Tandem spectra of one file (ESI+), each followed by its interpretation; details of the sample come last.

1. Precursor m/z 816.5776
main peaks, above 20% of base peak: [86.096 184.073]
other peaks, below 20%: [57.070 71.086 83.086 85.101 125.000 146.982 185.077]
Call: Tentative composition C44H83NO10P+. Eluted at 417 s.
Fragment ions: 184.073 C5H15NO4P+ | 125.000 C2H6O4P+ | 86.096 C5H12N+

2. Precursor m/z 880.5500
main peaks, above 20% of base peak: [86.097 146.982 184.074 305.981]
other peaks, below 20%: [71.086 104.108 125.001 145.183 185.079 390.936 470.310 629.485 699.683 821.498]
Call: Fragments with one fitting formula: 104.108 C5H14NO+, 86.097 C5H12N+. Formula: undetermined. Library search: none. Eluted at 417 s.

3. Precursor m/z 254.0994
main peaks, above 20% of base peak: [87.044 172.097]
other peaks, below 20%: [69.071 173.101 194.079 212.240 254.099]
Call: [M+Na]+ of C10H17NO5; best candidate, uncertain: 2-[acetyl(2-acetyloxyethyl)amino]ethyl acetate, CC(=O)OCCN(CCOC(C)=O)C(C)=O. Class: Carboxylic acids and derivatives. Eluted at 417 s.
Possible structures for C10H17NO5 [M+Na]+ (probability): 2-[acetyl(2-acetyloxyethyl)amino]ethyl acetate, CC(=O)OCCN(CCOC(C)=O)C(C)=O: 0.65 | none of these: 0.35
Fragment ions: 254.099 precursor | 194.079 C8H13NNaO3+ loss of C2H4O2 | 172.097 C8H14NO3+ loss of C2H3NaO2 | 87.044 C4H7O2+

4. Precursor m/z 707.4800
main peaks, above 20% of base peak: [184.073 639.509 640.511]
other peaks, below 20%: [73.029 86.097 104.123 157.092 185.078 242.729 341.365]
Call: Fragments with one fitting formula: 86.097 C5H12N+, 73.029 C3H5O2+. Formula: undetermined. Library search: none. Eluted at 418 s.

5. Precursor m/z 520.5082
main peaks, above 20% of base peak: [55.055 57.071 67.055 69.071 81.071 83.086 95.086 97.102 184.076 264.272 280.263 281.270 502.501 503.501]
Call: Fragments with one fitting formula: 97.102 C7H13+, 95.086 C7H11+, 83.086 C6H11+, 81.071 C6H9+, 69.071 C5H9+, 67.055 C5H7+, 57.071 C4H9+, 55.055 C4H7+. Formula: undetermined. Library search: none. Eluted at 423 s.

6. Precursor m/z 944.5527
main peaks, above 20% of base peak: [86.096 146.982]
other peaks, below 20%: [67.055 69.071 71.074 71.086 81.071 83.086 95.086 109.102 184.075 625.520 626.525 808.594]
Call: Fragments with one fitting formula: 95.086 C7H11+, 86.096 C5H12N+. Formula: undetermined. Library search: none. Eluted at 425 s.

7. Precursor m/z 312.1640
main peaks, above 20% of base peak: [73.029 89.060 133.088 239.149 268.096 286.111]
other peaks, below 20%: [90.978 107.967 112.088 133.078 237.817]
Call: Tentative composition C12H26NO8+. Eluted at 426 s.
Fragment ions: 239.149 C10H23O6+ loss of C2H3NO2 | 89.060 C4H9O2+ | 73.029 C3H5O2+

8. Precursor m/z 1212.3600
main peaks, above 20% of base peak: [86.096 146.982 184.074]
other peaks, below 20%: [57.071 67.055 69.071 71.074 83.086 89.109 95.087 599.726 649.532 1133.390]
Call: Fragments with one fitting formula: 86.096 C5H12N+, 57.071 C4H9+. Formula: undetermined. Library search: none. Eluted at 426 s.

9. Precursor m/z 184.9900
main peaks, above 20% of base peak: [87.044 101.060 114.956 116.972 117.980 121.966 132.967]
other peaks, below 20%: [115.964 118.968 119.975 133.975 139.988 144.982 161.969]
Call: Reads as inorganic or metal-containing ion. Eluted at 426 s.

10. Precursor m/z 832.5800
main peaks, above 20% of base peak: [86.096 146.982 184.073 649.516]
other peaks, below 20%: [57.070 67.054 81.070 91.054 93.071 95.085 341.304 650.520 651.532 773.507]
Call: C46H84NNaO8P+; most likely C46H84NO8P as [M+Na]+. No structure assigned. Eluted at 428 s.
Fragment ions: 773.507 C43H75NaO8P+ loss of C3H9N | 341.304 C21H41O3+ | 146.982 C2H5NaO4P+ | 95.085 C7H11+ | 93.071 C7H9+ | 91.054 C7H7+ | 86.096 C5H12N+ | 81.070 C6H9+ | 67.054 C5H7+ | 57.070 C4H9+

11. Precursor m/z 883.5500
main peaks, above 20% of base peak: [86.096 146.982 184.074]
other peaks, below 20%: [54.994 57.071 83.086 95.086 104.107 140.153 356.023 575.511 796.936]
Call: Fragments with one fitting formula: 104.107 C5H14NO+, 95.086 C7H11+, 86.096 C5H12N+, 83.086 C6H11+, 57.071 C4H9+. Formula: undetermined. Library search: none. Eluted at 430 s.

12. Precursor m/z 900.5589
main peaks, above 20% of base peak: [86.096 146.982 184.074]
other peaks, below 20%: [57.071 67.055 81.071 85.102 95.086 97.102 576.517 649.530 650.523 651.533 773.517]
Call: Fragments with one fitting formula: 86.096 C5H12N+, 81.071 C6H9+, 57.071 C4H9+. Formula: undetermined. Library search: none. Eluted at 432 s.

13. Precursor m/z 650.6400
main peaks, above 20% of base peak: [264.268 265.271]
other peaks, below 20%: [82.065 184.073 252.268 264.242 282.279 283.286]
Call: A weak lead: Cer 42:1;O2, C42H83NO3, [M+H]+. Eluted at 432 s.
Fragment ions: 282.279 C18H36NO+ | 264.268 C18H34N+ | 252.268 C17H34N+

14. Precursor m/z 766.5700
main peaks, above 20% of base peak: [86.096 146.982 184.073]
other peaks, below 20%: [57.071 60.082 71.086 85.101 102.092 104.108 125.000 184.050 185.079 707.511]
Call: Tentative composition C44H81NO7P+. Eluted at 433 s.
Fragment ions: 184.073 C5H15NO4P+ | 125.000 C2H6O4P+ | 86.096 C5H12N+ | 85.101 C6H13+ | 71.086 C5H11+

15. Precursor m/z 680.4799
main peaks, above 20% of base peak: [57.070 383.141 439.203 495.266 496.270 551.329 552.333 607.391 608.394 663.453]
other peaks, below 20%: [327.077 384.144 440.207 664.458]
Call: Likely Tris(2,4-di-tert-butylphenyl)phosphate, CC(C)(C)c1ccc(OP(=O)(Oc2ccc(C(C)(C)C)cc2C(C)(C)C)Oc2ccc(C(C)(C)C)cc2C(C)(C)C)c(C(C)(C)C)c1 (C42H63O4P, [M+NH4]+). Eluted at 434 s.
Possible structures for C42H63O4P [M+NH4]+ (probability): Tris(2,4-di-tert-butylphenyl)phosphate, CC(C)(C)c1ccc(OP(=O)(Oc2ccc(C(C)(C)C)cc2C(C)(C)C)Oc2ccc(C(C)(C)C)cc2C(C)(C)C)c(C(C)(C)C)c1: 0.86 | none of these: 0.14
Fragment ions: 663.453 C42H64O4P+ loss of NH3 | 607.391 C38H56O4P+ loss of C4H11N | 551.329 C34H48O4P+ | 495.266 C30H40O4P+ | 439.203 C26H32O4P+ | 383.141 C22H24O4P+ | 327.077 C18H16O4P+ | 57.070 C4H9+

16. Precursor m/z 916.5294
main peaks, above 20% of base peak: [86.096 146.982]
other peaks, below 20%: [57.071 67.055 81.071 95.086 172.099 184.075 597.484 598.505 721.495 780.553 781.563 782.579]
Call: Fragments with one fitting formula: 95.086 C7H11+, 86.096 C5H12N+, 81.071 C6H9+, 67.055 C5H7+, 57.071 C4H9+. Formula: undetermined. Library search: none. Eluted at 434 s.

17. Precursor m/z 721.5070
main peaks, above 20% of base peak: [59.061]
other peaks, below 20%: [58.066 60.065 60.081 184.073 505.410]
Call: Tentative composition C44H70N2O4P+. Another ion of the same compound would help confirm this. Eluted at 436 s.
Fragment ions: 184.073 C5H15NO4P+ | 60.081 C3H10N+ | 59.061 C2H7N2+ | 58.066 C3H8N+

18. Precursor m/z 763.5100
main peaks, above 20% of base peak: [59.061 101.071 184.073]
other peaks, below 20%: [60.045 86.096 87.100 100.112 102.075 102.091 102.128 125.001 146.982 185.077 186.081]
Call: Fragments with one fitting formula: 102.128 C6H16N+, 101.071 C4H9N2O+, 86.096 C5H12N+, 60.045 C2H6NO+, 59.061 C2H7N2+. Formula: undetermined. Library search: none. Eluted at 436 s.

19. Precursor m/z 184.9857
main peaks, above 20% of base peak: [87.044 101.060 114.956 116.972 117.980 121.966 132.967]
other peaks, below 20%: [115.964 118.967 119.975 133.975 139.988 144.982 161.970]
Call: Reads as inorganic or metal-containing ion. Eluted at 437 s.

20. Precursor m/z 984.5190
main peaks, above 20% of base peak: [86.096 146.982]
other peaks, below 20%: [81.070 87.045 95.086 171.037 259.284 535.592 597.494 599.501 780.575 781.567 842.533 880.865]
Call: Fragments with one fitting formula: 95.086 C7H11+, 86.096 C5H12N+. Formula: undetermined. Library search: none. Eluted at 438 s.

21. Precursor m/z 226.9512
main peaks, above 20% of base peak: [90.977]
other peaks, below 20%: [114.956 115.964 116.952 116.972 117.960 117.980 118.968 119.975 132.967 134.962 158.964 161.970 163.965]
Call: Reads as inorganic or metal-containing ion. Eluted at 438 s.

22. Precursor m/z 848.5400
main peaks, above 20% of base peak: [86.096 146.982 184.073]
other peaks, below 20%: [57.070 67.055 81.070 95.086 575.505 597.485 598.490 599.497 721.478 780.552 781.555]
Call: Tentative composition C45H80NNaO10P+. Another ion of the same compound would help confirm this. Eluted at 439 s.
Fragment ions: 598.490 C33H70NNaO4P+ | 575.505 C37H67O4+ | 146.982 C2H5NaO4P+ | 95.086 C7H11+ | 86.096 C5H12N+ | 81.070 C6H9+ | 57.070 C4H9+

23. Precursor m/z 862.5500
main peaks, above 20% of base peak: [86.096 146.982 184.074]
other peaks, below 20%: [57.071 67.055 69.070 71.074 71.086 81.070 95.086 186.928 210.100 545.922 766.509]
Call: Fragments with one fitting formula: 95.086 C7H11+, 86.096 C5H12N+, 81.070 C6H9+, 67.055 C5H7+, 57.071 C4H9+. Formula: undetermined. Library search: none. Eluted at 440 s.

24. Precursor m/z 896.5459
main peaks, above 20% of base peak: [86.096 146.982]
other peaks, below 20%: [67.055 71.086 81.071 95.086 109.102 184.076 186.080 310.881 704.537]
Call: Fragments with one fitting formula: 109.102 C8H13+, 95.086 C7H11+, 86.096 C5H12N+, 81.071 C6H9+, 67.055 C5H7+. Formula: undetermined. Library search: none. Eluted at 444 s.

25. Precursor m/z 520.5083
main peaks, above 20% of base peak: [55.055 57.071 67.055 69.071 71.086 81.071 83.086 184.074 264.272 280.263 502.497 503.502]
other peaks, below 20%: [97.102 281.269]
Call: Neutral losses: H2O to 502.497. Fragments with one fitting formula: 97.102 C7H13+, 83.086 C6H11+, 81.071 C6H9+, 71.086 C5H11+, 69.071 C5H9+, 67.055 C5H7+, 57.071 C4H9+, 55.055 C4H7+. Formula: undetermined. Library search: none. Eluted at 444 s.

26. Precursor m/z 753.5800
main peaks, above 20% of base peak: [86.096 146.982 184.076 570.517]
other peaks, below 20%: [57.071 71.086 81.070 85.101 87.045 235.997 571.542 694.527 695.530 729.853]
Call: Fragments with one fitting formula: 86.096 C5H12N+, 81.070 C6H9+, 71.086 C5H11+. Formula: undetermined. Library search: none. Eluted at 445 s.

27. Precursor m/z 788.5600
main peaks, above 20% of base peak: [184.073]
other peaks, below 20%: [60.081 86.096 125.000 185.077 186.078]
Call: Tentative composition C44H80NNaO7P+. Eluted at 446 s.
Fragment ions: 86.096 C5H12N+

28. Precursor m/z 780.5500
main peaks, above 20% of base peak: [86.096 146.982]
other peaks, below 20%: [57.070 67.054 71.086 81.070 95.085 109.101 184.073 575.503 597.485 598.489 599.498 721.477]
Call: C42H80NNaO8P+; most likely C42H80NO8P as [M+Na]+. No structure assigned. Eluted at 446 s.
Fragment ions: 721.477 C39H71NaO8P+ loss of C3H9N | 146.982 C2H5NaO4P+ | 109.101 C8H13+ | 95.085 C7H11+ | 86.096 C5H12N+ | 81.070 C6H9+ | 71.086 C5H11+ | 67.054 C5H7+ | 57.070 C4H9+

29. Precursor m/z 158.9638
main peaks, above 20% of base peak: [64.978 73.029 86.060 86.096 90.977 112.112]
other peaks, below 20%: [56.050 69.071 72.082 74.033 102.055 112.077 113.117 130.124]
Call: Formula: undetermined. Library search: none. Eluted at 447 s.

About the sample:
Organism: Homo sapiens
Mass spectrometer: Q Exactive
Preparation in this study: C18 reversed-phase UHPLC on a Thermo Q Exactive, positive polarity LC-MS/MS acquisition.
Method: C18 RP-UHPLC, positive mode, Q Exactive
Material: blood plasma
Dataset: ONR HumanStudy
Keywords: Sleep
